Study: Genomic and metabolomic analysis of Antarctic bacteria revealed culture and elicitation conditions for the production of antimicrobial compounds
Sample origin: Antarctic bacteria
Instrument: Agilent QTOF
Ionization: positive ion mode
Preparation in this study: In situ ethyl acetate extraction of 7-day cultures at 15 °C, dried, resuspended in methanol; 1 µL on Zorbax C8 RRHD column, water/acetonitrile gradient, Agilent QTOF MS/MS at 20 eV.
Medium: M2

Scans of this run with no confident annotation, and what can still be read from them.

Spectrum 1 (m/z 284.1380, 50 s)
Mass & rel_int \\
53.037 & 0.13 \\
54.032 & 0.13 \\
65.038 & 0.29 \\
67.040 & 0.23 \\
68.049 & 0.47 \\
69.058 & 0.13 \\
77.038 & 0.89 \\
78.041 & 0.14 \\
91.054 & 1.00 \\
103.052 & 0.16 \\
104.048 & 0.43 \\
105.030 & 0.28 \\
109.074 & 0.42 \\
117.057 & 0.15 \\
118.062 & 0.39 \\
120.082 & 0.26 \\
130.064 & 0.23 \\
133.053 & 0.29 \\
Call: C16H18N3O2+; most likely C16H17N3O2 as [M+H]+. No structure assigned.
Peak formulas, by exact mass: m/z 53.037 C4H5+ | m/z 65.038 C5H5+ | m/z 68.049 C4H6N+ | m/z 77.038 C6H5+ | m/z 91.054 C7H7+ | m/z 103.052 C8H7+ | m/z 104.048 C7H6N+ | m/z 109.074 C6H9N2+ | m/z 118.062 C3H8N3O2+ | m/z 120.082 C8H10N+ | m/z 130.064 C9H8N+

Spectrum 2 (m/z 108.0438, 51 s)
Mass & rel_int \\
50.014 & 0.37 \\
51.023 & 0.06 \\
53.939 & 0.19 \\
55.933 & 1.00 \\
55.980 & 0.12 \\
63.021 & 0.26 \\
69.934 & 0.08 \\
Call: Ion formula probably C6H6NO+. This scan alone may not settle the call. Some main peaks are unassigned, so the spectrum may be mixed.

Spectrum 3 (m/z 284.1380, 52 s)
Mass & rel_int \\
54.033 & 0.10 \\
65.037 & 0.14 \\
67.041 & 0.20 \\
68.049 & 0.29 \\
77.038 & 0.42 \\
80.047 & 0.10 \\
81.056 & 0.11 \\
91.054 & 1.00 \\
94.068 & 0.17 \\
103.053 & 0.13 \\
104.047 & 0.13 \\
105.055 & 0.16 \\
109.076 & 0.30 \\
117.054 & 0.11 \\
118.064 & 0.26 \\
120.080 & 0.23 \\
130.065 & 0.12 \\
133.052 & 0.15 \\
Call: C16H18N3O2+; most likely C16H17N3O2 as [M+H]+. No structure assigned.
Peak formulas, by exact mass: m/z 54.033 C3H4N+ | m/z 65.037 C5H5+ | m/z 68.049 C4H6N+ | m/z 77.038 C6H5+ | m/z 91.054 C7H7+ | m/z 103.053 C8H7+ | m/z 109.076 C6H9N2+ | m/z 118.064 C8H8N+ | m/z 120.080 C8H10N+ | m/z 130.065 C9H8N+

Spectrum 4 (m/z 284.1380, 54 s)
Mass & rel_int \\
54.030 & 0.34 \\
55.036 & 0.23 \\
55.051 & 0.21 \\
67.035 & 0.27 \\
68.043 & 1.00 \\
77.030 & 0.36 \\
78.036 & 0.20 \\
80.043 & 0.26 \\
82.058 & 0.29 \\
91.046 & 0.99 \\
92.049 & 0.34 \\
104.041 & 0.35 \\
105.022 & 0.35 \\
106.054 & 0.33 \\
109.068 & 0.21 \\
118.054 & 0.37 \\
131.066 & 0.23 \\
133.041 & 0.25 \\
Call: The ion is C16H18N3O2+. This scan alone may not settle the call. Some main peaks are unassigned, so the spectrum may be mixed.

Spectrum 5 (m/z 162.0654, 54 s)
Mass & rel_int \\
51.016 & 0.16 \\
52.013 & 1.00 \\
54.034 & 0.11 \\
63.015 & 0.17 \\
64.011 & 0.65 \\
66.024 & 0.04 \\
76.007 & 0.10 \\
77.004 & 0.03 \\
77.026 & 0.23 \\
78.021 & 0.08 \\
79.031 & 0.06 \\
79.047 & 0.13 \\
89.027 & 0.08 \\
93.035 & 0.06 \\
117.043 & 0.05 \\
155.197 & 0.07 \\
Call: Ion formula probably C8H8N3O+. This scan alone may not settle the call. Some main peaks are unassigned, so the spectrum may be mixed.

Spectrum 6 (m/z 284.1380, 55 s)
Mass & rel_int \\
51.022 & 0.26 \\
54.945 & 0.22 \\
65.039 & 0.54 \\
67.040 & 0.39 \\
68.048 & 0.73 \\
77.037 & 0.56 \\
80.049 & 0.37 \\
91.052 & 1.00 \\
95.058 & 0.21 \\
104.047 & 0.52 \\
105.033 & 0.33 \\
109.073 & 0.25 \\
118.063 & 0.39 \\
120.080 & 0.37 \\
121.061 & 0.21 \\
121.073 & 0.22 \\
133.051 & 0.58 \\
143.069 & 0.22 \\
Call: C16H18N3O2+; most likely C16H17N3O2 as [M+H]+. No structure assigned.
Peak formulas, by exact mass: m/z 51.022 C4H3+ | m/z 65.039 C5H5+ | m/z 68.048 C4H6N+ | m/z 77.037 C6H5+ | m/z 80.049 C5H6N+ | m/z 91.052 C7H7+ | m/z 105.033 C7H5O+ | m/z 120.080 C8H10N+

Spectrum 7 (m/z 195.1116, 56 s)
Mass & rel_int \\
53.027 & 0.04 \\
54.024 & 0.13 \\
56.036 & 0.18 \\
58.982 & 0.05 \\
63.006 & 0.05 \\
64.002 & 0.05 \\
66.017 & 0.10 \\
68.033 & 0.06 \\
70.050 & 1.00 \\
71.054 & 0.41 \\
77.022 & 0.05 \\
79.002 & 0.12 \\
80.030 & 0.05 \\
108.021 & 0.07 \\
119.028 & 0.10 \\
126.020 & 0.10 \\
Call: Ion formula probably C10H15N2O2+. This scan alone may not settle the call. Some main peaks are unassigned, so the spectrum may be mixed.

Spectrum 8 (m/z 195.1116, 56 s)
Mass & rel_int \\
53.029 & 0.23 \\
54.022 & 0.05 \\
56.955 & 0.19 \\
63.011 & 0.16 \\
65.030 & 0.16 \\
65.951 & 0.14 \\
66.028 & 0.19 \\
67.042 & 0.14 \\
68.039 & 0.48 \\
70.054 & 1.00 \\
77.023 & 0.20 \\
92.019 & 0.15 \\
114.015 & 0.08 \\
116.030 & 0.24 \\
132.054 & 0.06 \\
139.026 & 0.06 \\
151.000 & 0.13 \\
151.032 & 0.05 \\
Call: Ion formula probably C10H15N2O2+. This scan alone may not settle the call. Some main peaks are unassigned, so the spectrum may be mixed.

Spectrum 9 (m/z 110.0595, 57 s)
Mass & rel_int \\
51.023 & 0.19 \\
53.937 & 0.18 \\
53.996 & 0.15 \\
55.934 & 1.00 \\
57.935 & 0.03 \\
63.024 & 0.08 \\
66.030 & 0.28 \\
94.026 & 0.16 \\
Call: C6H8NO+; most likely C6H7NO as [M+H]+. No structure assigned. Some main peaks are unassigned, so the spectrum may be mixed.

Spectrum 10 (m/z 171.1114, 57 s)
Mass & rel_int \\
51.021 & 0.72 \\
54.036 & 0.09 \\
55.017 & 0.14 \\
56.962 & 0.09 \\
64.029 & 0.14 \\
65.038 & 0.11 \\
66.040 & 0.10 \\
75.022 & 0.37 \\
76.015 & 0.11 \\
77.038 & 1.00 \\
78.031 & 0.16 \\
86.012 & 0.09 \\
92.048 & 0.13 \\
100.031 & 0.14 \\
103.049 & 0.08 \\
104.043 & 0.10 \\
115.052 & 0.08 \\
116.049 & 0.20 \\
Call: C8H15N2O2+; most likely C8H14N2O2 as [M+H]+. No structure assigned. This scan alone may not settle the call.
Peak formulas, by exact mass: m/z 51.021 C4H3+ | m/z 55.017 C3H3O+ | m/z 65.038 C5H5+ | m/z 77.038 C6H5+ (loss of C2H10N2O2) | m/z 92.048 C6H6N+ (loss of C2H9NO2) | m/z 103.049 C3H7N2O2+ (loss of C5H8)

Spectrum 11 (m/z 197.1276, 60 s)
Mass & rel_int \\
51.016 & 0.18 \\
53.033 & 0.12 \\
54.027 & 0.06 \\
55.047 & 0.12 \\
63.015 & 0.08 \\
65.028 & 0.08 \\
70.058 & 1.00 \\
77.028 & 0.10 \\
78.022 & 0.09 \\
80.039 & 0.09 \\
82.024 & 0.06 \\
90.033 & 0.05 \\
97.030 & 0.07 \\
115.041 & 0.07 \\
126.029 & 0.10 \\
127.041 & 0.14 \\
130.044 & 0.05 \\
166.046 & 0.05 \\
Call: Ion formula probably C10H17N2O2+. This scan alone may not settle the call. Some main peaks are unassigned, so the spectrum may be mixed.

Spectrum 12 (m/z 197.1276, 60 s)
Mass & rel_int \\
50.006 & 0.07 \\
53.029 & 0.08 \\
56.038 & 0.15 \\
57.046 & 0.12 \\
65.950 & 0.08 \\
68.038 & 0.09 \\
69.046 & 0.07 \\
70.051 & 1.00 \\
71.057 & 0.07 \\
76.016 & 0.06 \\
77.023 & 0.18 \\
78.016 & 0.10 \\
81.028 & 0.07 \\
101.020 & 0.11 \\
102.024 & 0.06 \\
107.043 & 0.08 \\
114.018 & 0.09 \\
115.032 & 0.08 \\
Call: Ion formula probably C10H17N2O2+. This scan alone may not settle the call.
Structure candidates for C10H16N2O2 [M+H]+, most likely first: 0.13 2-(pyrrolidine-1-carbonyl)pyrrolidine-1-carbaldehyde, O=CN1CCCC1C(=O)N1CCCC1 | 0.87 other
Peak formulas, by exact mass: m/z 57.046 C2H5N2+ | m/z 69.046 C3H5N2+

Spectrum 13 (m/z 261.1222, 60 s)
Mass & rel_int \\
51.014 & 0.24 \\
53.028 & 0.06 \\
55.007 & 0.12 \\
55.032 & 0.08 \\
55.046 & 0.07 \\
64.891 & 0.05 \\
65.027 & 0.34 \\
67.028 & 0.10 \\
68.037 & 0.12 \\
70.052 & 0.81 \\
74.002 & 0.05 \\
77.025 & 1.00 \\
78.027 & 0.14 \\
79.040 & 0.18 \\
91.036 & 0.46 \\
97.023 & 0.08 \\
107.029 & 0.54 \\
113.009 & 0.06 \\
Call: C14H17N2O3+; most likely C14H16N2O3 as [M+H]+. No structure assigned. This scan alone may not settle the call.
Structure candidates for C14H16N2O3 [M+H]+, most likely first: 0.31 cyclo(Phe-4-Hyp), O=C1C(Cc2ccccc2)N=C(O)C2CC(O)CN12 | 0.06 cyclo(-L-Phe-D-6-Hyp), O=C1C(Cc2ccccc2)N=C(O)C2(O)CCCN12 | 0.06 CC12CCC(=O)N1C(Cc1ccccc1)C(=O)N2O | 0.05 O=C1NC(Cc2ccccc2)C(=O)N2CCC(O)C12 | 0.52 other
Peak formulas, by exact mass: m/z 67.028 C3H3N2+ | m/z 79.040 C2H7O3+

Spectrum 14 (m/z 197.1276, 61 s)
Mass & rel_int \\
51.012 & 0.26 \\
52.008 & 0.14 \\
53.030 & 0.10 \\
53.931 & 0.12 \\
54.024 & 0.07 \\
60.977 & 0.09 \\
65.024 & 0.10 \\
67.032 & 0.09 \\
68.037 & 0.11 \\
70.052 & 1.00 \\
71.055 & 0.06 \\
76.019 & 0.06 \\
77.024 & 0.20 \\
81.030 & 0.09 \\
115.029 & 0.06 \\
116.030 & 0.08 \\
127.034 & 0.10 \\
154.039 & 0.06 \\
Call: Ion formula probably C10H17N2O2+. This scan alone may not settle the call.

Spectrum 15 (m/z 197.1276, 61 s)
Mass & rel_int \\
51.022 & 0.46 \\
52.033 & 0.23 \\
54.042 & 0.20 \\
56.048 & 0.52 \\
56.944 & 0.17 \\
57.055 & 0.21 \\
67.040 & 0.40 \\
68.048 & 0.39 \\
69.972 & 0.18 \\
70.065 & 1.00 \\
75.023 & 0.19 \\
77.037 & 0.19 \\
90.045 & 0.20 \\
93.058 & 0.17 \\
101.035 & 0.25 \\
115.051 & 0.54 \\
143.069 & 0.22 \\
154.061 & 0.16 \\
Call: C10H17N2O2+; most likely C10H16N2O2 as [M+H]+. No structure assigned. This scan alone may not settle the call.
Peak formulas, by exact mass: m/z 51.022 C4H3+ | m/z 56.048 C3H6N+ | m/z 68.048 C4H6N+ | m/z 70.065 C4H8N+ | m/z 77.037 C6H5+ | m/z 101.035 C3H5N2O2+ (loss of C7H12) | m/z 115.051 C4H7N2O2+ (loss of C6H10)

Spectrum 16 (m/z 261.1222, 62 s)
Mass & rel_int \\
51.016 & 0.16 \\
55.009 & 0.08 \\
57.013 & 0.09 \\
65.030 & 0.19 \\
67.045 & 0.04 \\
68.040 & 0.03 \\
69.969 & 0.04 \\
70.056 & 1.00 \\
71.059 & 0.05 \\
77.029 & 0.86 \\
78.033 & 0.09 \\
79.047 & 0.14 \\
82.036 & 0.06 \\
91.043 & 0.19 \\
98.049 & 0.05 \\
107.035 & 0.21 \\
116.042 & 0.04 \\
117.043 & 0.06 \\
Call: The ion is C14H17N2O3+. This scan alone may not settle the call. Some main peaks are unassigned, so the spectrum may be mixed.

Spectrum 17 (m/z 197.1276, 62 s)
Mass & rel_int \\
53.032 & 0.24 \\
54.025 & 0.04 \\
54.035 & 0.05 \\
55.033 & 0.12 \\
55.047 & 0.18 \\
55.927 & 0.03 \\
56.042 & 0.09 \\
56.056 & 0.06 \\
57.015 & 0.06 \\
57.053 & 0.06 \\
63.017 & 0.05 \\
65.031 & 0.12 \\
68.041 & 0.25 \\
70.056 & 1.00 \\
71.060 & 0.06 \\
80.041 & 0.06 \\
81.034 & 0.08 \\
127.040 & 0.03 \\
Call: Ion formula probably C10H17N2O2+. This scan alone may not settle the call. Some main peaks are unassigned, so the spectrum may be mixed.

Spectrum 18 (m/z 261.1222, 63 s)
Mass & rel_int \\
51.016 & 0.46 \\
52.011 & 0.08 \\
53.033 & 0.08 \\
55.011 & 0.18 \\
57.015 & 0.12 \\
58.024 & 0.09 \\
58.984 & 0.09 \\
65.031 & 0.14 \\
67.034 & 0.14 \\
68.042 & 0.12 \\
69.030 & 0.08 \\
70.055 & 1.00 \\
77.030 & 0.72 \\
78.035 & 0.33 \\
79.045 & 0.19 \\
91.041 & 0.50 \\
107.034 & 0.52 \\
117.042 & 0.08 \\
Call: The ion is C14H17N2O3+. This scan alone may not settle the call. Some main peaks are unassigned, so the spectrum may be mixed.

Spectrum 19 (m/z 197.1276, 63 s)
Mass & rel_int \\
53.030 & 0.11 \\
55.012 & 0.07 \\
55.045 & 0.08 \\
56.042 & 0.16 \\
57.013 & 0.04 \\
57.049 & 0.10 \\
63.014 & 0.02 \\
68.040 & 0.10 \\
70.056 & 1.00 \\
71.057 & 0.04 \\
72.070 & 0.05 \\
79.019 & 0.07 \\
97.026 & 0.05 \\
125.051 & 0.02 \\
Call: Ion formula probably C10H17N2O2+. This scan alone may not settle the call. Some main peaks are unassigned, so the spectrum may be mixed.

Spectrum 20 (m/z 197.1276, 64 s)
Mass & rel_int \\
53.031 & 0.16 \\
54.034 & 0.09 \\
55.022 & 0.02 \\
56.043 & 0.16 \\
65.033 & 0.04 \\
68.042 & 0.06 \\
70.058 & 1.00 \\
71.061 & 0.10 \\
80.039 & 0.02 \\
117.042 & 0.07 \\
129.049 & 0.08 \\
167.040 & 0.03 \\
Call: Ion formula probably C10H17N2O2+. This scan alone may not settle the call. Some main peaks are unassigned, so the spectrum may be mixed.

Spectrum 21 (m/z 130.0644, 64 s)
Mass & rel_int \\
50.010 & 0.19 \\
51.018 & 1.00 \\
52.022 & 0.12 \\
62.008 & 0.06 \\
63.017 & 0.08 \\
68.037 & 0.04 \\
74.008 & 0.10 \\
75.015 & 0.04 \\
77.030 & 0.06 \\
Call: Ion formula probably C9H8N+. Some main peaks are unassigned, so the spectrum may be mixed.

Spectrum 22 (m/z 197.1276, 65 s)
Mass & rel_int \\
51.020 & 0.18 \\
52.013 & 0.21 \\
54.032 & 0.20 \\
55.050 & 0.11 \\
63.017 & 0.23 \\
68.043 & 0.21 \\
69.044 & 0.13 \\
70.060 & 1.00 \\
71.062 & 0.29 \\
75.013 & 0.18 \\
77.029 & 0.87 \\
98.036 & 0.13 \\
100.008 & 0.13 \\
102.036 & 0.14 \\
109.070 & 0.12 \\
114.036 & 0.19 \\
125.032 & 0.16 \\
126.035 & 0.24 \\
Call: Ion formula probably C10H17N2O2+. This scan alone may not settle the call. Some main peaks are unassigned, so the spectrum may be mixed.

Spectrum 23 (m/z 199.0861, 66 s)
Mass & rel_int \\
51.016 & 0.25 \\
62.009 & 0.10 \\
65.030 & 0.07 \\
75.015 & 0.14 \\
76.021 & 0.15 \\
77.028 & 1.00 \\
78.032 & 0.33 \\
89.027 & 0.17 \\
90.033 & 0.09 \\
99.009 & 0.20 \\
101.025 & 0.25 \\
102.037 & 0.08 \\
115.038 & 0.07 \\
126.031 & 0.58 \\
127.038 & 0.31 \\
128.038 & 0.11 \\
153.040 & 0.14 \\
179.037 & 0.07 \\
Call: The ion is C12H11N2O+. This scan alone may not settle the call. Some main peaks are unassigned, so the spectrum may be mixed.

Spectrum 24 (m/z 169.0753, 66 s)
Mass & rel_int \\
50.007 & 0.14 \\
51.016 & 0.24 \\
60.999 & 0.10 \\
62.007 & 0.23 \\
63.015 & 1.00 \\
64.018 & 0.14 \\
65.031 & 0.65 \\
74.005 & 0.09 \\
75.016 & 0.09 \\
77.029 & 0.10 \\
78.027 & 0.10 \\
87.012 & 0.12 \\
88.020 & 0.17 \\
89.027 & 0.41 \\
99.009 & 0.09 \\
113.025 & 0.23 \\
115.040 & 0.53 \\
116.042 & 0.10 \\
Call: The ion is C11H9N2+. This scan alone may not settle the call. Some main peaks are unassigned, so the spectrum may be mixed.

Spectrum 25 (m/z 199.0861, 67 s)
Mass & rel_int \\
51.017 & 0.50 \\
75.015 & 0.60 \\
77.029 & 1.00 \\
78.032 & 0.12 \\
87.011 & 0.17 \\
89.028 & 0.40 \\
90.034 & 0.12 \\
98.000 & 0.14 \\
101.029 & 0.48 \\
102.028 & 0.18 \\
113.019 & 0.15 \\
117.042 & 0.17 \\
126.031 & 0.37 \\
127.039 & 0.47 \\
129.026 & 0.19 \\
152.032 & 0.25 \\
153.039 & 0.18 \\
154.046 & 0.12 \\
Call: The ion is C12H11N2O+. This scan alone may not settle the call. Some main peaks are unassigned, so the spectrum may be mixed.
